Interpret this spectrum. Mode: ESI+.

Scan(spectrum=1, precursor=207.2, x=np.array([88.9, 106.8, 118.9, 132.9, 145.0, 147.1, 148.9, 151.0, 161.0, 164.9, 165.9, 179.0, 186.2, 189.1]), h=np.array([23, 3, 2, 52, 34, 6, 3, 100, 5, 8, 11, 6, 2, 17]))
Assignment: Best ion formula, uncertain: C10H23O4+. The call may need more than this one scan. Retention time: 3663 s. Energy setting: 35.

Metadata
Mass spectrometer: LTQ-FT (Thermo Fisher Scientific)
Sample: blank or medium control
Study: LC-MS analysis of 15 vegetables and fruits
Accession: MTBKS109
